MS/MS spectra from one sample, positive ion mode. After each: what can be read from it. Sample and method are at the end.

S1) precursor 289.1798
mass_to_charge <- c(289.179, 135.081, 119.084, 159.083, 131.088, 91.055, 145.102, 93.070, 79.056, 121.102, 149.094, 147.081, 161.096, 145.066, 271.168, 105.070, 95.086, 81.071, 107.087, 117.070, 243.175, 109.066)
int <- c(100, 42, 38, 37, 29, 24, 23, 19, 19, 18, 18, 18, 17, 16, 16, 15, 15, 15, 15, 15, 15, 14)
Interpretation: Composition C18H25O3+; not identified further. Observed at 5.4 min.

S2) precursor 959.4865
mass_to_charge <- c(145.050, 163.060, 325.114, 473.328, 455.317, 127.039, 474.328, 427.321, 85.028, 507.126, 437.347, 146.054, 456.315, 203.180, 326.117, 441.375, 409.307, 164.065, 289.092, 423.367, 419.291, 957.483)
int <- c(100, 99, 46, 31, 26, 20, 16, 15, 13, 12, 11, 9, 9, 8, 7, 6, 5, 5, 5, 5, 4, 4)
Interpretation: C47H75O20+; most likely C47H74O20 as [M+H]+. No structure assigned. Confidence 0.86. Observed at 5.4 min.
Peak assignments: 85.028 = C4H5O2+; 127.039 = C6H7O3+; 145.050 = C6H9O4+; 163.060 = C6H11O5+; 203.180 = C15H23+; 325.114 = C12H21O10+; 427.321 = C28H43O3+; 441.375 = C30H49O2+; 455.317 = C29H43O4+; 473.328 = C29H45O5+; 474.328 = C36H42+•; 507.126 = C34H19O5+

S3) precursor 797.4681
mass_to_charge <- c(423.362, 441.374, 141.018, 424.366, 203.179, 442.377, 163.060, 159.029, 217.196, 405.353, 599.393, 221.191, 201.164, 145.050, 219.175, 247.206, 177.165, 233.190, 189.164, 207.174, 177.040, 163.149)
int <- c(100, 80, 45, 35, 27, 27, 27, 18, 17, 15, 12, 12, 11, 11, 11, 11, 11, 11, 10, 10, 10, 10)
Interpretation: Tentatively Soyasaponin III, CC1(C)CC(O)C2(C)CCC3(C)C(=CCC4C5(C)CCC(OC6OC(C(=O)O)C(O)C(O)C6OC6OC(CO)C(O)C(O)C6O)C(C)(CO)C5CCC43C)C2C1 or a related isomer (C42H68O14, [M+H]+). Class: Prenol lipids. Confidence 0.69. Observed at 5.4 min.
Peak assignments: 141.018 = C6H5O4+; 145.050 = C6H9O4+; 159.029 = C6H7O5+; 163.060 = C6H11O5+; 163.149 = C12H19+; 177.040 = C6H9O6+; 177.165 = C13H21+; 189.164 = C14H21+; 201.164 = C15H21+; 203.179 = C15H23+; 207.174 = C14H23O+; 217.196 = C16H25+; 219.175 = C15H23O+; 221.191 = C15H25O+; 233.190 = C16H25O+; 405.353 = C30H45+; 423.362 = C30H47O+; 441.374 = C30H49O2+
Candidates for C42H68O14 [M+H]+, with the chance of each: Soyasaponin III, CC1(C)CC(O)C2(C)CCC3(C)C(=CCC4C5(C)CCC(OC6OC(C(=O)O)C(O)C(O)C6OC6OC(CO)C(O)C(O)C6O)C(C)(CO)C5CCC43C)C2C1: 69%; CC1(C)CC2C3=CCC4C5(C)CCC(OC6OC(C(=O)O)C(O)C(O)C6OC6OC(CO)C(O)C(O)C6O)C(C)(CO)C5CCC4(C)C3(C)CCC2(C)CC1O: 7%; other: 24%

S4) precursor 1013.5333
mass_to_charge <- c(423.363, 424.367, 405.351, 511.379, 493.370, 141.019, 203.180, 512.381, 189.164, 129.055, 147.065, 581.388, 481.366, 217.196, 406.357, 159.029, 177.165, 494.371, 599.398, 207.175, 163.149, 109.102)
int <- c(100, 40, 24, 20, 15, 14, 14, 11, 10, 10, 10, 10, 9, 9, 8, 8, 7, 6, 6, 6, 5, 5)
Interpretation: C51H81O20+; most likely C51H80O20 as [M+H]+. No structure assigned. Confidence 0.80. Observed at 5.4 min.
Peak assignments: 109.102 = C8H13+; 129.055 = C6H9O3+; 141.019 = C6H5O4+; 147.065 = C6H11O4+; 159.029 = C6H7O5+; 163.149 = C12H19+; 177.165 = C13H21+; 189.164 = C14H21+; 203.180 = C15H23+; 207.175 = C14H23O+; 217.196 = C16H25+; 423.363 = C30H47O+; 493.370 = C33H49O3+; 511.379 = C33H51O4+; 581.388 = C36H53O6+; 599.398 = C36H55O7+
Candidates for C51H80O20 [M+H]+, with the chance of each: CC1OC(OC2C(OC3C(OC4CCC5(C)C(CCC6(C)C5CC=C5C7CC(C)(C)CC(OC=CC(=O)O)C7(C)CCC56C)C4(C)CO)OC(C(=O)O)C(O)C3O)OC(CO)C(O)C2O)C(O)C(O)C1O: 45%; other: 55%

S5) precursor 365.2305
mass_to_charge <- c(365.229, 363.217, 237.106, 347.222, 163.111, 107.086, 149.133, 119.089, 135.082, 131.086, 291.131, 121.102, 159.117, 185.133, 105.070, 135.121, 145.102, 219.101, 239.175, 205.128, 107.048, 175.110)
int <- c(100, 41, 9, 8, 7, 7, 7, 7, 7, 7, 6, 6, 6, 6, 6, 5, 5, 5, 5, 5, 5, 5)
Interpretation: Ion formula probably C19H34NaO5+. Observed at 5.6 min.

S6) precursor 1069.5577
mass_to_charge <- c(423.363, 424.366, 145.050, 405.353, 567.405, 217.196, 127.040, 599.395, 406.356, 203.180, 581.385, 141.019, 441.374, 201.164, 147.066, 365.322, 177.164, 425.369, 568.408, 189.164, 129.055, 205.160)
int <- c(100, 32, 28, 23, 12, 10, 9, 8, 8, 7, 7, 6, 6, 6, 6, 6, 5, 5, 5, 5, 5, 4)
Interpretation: Likely Soyasaponin bg, CC1=C(O)C(=O)CC(OC2CC(C)(C)CC3C4=CCC5C6(C)CCC(OC7OC(C(=O)O)C(O)C(O)C7OC7OC(CO)C(O)C(O)C7OC7OC(C)C(O)C(O)C7O)C(C)(CO)C6CCC5(C)C4(C)CCC23C)O1 or a close isomer (C54H84O21, [M+H]+). Confidence 0.72. Observed at 5.6 min.
Peak assignments: 127.040 = C6H7O3+; 129.055 = C6H9O3+; 141.019 = C6H5O4+; 145.050 = C6H9O4+; 147.066 = C6H11O4+; 177.164 = C13H21+; 189.164 = C14H21+; 201.164 = C15H21+; 203.180 = C15H23+; 205.160 = C14H21O+; 217.196 = C16H25+; 365.322 = C27H41+; 405.353 = C30H45+; 423.363 = C30H47O+; 441.374 = C30H49O2+; 599.395 = C36H55O7+
Candidates for C54H84O21 [M+H]+, with the chance of each: Soyasaponin bg, CC1=C(O)C(=O)CC(OC2CC(C)(C)CC3C4=CCC5C6(C)CCC(OC7OC(C(=O)O)C(O)C(O)C7OC7OC(CO)C(O)C(O)C7OC7OC(C)C(O)C(O)C7O)C(C)(CO)C6CCC5(C)C4(C)CCC23C)O1: 72%; other: 28%

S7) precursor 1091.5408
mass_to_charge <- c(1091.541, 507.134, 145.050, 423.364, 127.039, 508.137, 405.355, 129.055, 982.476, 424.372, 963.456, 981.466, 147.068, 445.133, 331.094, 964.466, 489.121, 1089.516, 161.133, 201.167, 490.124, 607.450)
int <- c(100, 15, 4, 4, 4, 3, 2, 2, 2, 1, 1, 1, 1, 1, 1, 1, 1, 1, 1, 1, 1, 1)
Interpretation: Likely Soyasaponin bg, CC1=C(O)C(=O)CC(OC2CC(C)(C)CC3C4=CCC5C6(C)CCC(OC7OC(C(=O)O)C(O)C(O)C7OC7OC(CO)C(O)C(O)C7OC7OC(C)C(O)C(O)C7O)C(C)(CO)C6CCC5(C)C4(C)CCC23C)O1 or a close isomer (C54H84O21, [M+Na]+). Confidence 0.77. Observed at 5.6 min.
Peak assignments: 127.039 = C6H7O3+; 129.055 = C6H9O3+; 145.050 = C6H9O4+; 161.133 = C12H17+; 423.364 = C30H47O+; 424.372 = C30H48O+•; 445.133 = C17H26NaO12+; 489.121 = C27H21O9+; 507.134 = C18H28NaO15+; 607.450 = C41H60NaO2+; 963.456 = C47H72NaO19+; 982.476 = C47H75NaO20+•; 1091.541 = precursor
Candidates for C54H84O21 [M+Na]+, with the chance of each: Soyasaponin bg, CC1=C(O)C(=O)CC(OC2CC(C)(C)CC3C4=CCC5C6(C)CCC(OC7OC(C(=O)O)C(O)C(O)C7OC7OC(CO)C(O)C(O)C7OC7OC(C)C(O)C(O)C7O)C(C)(CO)C6CCC5(C)C4(C)CCC23C)O1: 77%; other: 23%

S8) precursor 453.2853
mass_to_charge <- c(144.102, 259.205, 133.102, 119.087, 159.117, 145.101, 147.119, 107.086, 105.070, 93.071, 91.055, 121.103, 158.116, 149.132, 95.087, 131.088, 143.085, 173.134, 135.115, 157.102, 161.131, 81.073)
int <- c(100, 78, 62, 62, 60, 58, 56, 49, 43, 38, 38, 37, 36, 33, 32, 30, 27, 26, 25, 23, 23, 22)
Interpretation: Ion formula probably C25H41O7+. Confidence 0.66. Observed at 5.7 min.
Peak assignments: 91.055 = C7H7+; 93.071 = C7H9+; 95.087 = C7H11+; 105.070 = C8H9+; 107.086 = C8H11+; 119.087 = C9H11+; 133.102 = C10H13+; 145.101 = C11H13+; 157.102 = C12H13+; 159.117 = C12H15+; 173.134 = C13H17+

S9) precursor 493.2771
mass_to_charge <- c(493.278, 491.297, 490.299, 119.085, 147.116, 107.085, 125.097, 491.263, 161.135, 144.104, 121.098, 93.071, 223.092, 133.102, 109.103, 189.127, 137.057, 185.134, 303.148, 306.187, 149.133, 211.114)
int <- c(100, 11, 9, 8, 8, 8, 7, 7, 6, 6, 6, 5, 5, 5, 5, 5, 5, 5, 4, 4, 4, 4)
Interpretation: Ion formula probably C25H42NaO8+. Observed at 5.7 min.

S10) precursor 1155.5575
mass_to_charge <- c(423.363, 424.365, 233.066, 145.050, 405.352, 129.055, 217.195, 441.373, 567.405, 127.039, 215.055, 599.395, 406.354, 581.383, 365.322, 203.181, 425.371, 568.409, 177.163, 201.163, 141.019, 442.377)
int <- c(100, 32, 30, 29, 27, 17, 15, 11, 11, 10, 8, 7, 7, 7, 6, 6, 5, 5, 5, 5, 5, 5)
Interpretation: Ion formula probably C57H87O24+. Class: Prenol lipids. Confidence 0.80. Observed at 5.7 min.
Peak assignments: 127.039 = C6H7O3+; 129.055 = C6H9O3+; 141.019 = C6H5O4+; 145.050 = C6H9O4+; 203.181 = C15H23+; 215.055 = C9H11O6+; 217.195 = C16H25+; 233.066 = C9H13O7+; 365.322 = C27H41+; 405.352 = C30H45+; 423.363 = C30H47O+

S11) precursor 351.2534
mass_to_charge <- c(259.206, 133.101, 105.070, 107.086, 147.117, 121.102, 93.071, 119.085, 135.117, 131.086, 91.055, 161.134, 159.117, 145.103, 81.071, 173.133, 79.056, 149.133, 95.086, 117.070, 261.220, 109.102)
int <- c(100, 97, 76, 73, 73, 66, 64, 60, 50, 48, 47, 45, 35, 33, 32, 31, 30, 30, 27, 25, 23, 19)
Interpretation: C21H35O4+; most likely C21H34O4 as [M+H]+. No structure assigned. Confidence 0.93. Observed at 5.8 min.
Peak assignments: 81.071 = C6H9+; 91.055 = C7H7+; 93.071 = C7H9+; 95.086 = C7H11+; 105.070 = C8H9+; 107.086 = C8H11+; 109.102 = C8H13+; 117.070 = C9H9+; 119.085 = C9H11+; 121.102 = C9H13+; 131.086 = C10H11+; 133.101 = C10H13+; 135.117 = C10H15+; 145.103 = C11H13+; 147.117 = C11H15+; 149.133 = C11H17+; 159.117 = C12H15+; 161.134 = C12H17+; 173.133 = C13H17+; 259.206 = C18H27O+ loss of C3H8O3

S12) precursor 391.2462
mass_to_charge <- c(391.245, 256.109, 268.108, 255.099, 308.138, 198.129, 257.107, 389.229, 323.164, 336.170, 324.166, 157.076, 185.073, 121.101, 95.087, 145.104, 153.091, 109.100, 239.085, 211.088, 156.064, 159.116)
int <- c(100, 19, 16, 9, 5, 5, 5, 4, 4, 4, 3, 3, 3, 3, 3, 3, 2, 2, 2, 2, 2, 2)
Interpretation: Low-mass fragments fit 157.076 C10H9N2+, 121.101 C9H13+. Formula: undetermined. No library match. Observed at 5.8 min.

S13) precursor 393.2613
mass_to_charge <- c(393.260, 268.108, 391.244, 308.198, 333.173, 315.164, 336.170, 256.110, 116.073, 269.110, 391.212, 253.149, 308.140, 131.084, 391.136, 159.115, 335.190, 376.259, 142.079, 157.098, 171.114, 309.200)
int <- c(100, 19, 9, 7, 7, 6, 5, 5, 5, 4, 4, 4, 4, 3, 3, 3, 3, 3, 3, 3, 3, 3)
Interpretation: Low-mass fragments fit 171.114 C8H15N2O2+, 157.098 C7H13N2O2+. Formula: undetermined. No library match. Observed at 6.1 min.

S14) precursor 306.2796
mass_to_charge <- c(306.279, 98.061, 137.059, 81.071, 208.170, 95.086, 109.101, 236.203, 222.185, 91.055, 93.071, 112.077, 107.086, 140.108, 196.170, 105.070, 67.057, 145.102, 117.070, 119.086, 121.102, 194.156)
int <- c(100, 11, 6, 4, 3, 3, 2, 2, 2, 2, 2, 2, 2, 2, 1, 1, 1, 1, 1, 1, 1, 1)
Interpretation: Ion formula probably C20H36NO+. Confidence 0.83. Observed at 6.1 min.
Peak assignments: 91.055 = C7H7+; 93.071 = C7H9+; 95.086 = C7H11+; 98.061 = C5H8NO+; 105.070 = C8H9+; 107.086 = C8H11+; 109.101 = C8H13+; 112.077 = C6H10NO+; 117.070 = C9H9+; 119.086 = C9H11+; 121.102 = C9H13+; 140.108 = C8H14NO+; 145.102 = C11H13+; 196.170 = C12H22NO+; 208.170 = C13H22NO+ loss of C7H14; 236.203 = C15H26NO+ loss of C5H10; 306.279 = precursor
Candidates for C20H35NO [M+H]+, with the chance of each: Euglenophycin, CCCC=CCCC=CC=CC1CCCC(CCCCO)N1: 9%; Clavepictine B, CCCCCCC=CC=CC1CCCC2CCC(O)C(C)N12: 3%; other: 88%

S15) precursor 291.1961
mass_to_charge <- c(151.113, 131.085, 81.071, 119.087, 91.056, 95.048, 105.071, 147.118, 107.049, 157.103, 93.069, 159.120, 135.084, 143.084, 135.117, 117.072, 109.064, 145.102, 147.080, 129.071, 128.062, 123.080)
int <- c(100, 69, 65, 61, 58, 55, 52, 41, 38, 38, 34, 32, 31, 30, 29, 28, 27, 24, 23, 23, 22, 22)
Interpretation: Composition C18H27O3+; not identified further. This scan alone may not settle the call. Observed at 6.3 min.

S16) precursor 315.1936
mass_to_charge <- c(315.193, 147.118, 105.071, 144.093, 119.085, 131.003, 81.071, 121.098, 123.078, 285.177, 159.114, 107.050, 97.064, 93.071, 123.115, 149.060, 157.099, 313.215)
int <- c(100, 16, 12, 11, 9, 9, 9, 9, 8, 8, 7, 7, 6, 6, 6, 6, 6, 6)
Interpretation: Ion formula probably C18H28NaO3+. Confidence 0.54. Observed at 6.3 min.
Peak assignments: 93.071 = C7H9+; 97.064 = C6H9O+; 105.071 = C8H9+; 107.050 = C7H7O+; 119.085 = C9H11+; 123.078 = C6H12NaO+; 147.118 = C11H15+; 149.060 = C9H9O2+; 315.193 = precursor

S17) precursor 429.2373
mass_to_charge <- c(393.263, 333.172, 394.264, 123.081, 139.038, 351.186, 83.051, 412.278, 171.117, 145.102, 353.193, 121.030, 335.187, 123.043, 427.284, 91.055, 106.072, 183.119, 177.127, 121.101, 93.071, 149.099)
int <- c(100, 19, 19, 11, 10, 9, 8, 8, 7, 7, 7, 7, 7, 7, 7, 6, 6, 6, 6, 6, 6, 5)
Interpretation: Mass differences fit HCl to 393.263. Low-mass fragments fit 171.117 C13H15+, 145.102 C11H13+, 123.081 C8H11O+, 121.101 C9H13+, 91.055 C7H7+. Formula: undetermined. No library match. Observed at 6.4 min.

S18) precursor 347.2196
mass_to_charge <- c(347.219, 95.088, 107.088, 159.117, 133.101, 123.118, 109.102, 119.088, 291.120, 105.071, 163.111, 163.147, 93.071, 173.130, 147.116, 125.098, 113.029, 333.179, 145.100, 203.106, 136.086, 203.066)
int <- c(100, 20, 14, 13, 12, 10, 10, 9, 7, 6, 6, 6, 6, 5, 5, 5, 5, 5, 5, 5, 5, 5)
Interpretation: Composition C19H32NaO4+; not identified further. This ion alone may not settle the call. Observed at 6.4 min.

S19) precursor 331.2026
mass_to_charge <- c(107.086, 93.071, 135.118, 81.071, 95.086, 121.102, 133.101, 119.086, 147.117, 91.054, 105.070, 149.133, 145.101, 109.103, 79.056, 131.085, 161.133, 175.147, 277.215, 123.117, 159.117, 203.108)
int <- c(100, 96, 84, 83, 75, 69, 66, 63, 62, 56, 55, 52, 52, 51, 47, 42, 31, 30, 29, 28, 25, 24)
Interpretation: Low-mass fragments fit 161.133 C12H17+, 149.133 C11H17+, 147.117 C11H15+, 145.101 C11H13+, 135.118 C10H15+, 133.101 C10H13+, 123.117 C9H15+, 121.102 C9H13+, 119.086 C9H11+, 107.086 C8H11+, 105.070 C8H9+, 95.086 C7H11+, 93.071 C7H9+, 91.054 C7H7+. Possible markers: 91.054 (benzyl or tropylium). Formula candidates: C19H27N2O3+ 0.24. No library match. Observed at 6.5 min.

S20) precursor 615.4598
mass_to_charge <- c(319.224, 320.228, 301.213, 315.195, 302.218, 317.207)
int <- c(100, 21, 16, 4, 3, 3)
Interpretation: Composition C36H64NaO6+; not identified further. Observed at 6.5 min.

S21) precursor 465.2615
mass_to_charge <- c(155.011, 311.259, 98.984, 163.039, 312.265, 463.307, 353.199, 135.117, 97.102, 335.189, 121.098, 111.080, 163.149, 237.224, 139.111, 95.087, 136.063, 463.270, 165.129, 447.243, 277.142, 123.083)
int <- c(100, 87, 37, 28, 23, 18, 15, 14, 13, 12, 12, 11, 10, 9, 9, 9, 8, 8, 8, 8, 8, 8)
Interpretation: Ion formula probably C22H42O8P+. Confidence 0.58. Observed at 6.6 min.
Peak assignments: 97.102 = C7H13+; 98.984 = H4O4P+; 111.080 = C7H11O+; 135.117 = C10H15+; 155.011 = C3H8O5P+; 163.039 = C9H7O3+; 163.149 = C12H19+; 165.129 = C11H17O+; 311.259 = C19H35O3+

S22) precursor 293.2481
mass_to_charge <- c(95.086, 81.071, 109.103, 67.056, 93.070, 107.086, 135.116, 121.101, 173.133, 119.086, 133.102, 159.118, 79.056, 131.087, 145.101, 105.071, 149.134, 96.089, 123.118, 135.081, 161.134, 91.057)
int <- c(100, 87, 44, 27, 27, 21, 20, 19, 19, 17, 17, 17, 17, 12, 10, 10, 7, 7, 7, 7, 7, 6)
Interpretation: A weak lead: FA 18:3 methyl ester, C19H32O2, [M+H]+. Confidence 0.58. Observed at 7.4 min.
Peak assignments: 81.071 = C6H9+; 93.070 = C7H9+; 95.086 = C7H11+; 107.086 = C8H11+; 119.086 = C9H11+; 121.101 = C9H13+; 123.118 = C9H15+; 131.087 = C10H11+; 133.102 = C10H13+; 135.081 = C9H11O+; 135.116 = C10H15+; 149.134 = C11H17+; 159.118 = C12H15+; 161.134 = C12H17+

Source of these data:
Species named by the depositors: Rhinoceros
Instrument: maXis
Preparation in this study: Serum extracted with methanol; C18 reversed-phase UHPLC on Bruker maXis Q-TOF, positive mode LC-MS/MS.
Title: SD Zoo - Rhino serum - 2020
MassIVE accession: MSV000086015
